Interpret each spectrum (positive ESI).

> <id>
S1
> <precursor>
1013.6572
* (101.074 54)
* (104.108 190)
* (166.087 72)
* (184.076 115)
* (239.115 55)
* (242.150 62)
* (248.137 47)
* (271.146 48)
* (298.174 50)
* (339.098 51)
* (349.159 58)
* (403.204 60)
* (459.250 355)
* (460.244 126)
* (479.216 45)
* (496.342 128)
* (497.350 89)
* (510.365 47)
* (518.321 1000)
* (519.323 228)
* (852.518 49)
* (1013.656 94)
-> Ion formula probably C48H100N2NaO14P2+. This ion alone may not settle the call. (p = 0.88). RT = 361 s.
Peak assignments: 104.108: C5H14NO+; 166.087: C9H12NO2+; 184.076: C12H10NO+; 239.115: C9H19O7+; 852.518: C40H81NNaO12P2+; 1013.656: precursor

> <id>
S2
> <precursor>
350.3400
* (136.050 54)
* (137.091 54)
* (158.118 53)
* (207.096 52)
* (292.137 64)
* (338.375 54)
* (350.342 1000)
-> Ion formula probably C21H45NNaO+. This ion alone may not settle the call. RT = 599 s

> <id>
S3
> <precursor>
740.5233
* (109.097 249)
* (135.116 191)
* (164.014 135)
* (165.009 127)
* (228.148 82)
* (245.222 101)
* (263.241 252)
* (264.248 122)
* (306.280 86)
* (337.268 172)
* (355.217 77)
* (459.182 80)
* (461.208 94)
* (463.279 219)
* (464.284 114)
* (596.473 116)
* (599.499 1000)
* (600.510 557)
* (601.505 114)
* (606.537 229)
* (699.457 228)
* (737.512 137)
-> Tentatively the lipid PE 36:4 (C41H74NO8P, [M+H]+). (p = 0.51). RT = 631 s.
Peak assignments: 135.116: C10H15+; 306.280: C20H36NO+; 600.510: C35H71NO4P+

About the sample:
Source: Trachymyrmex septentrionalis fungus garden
Instrument: maXis
Sample: material: fungus garden; method: C18 reversed phase, ESI positive, maXis Q-TOF; extract: dichloromethane:methanol 2:1
Project: 3D Trachymyrmex septentrionalis fungus garden deconstruction
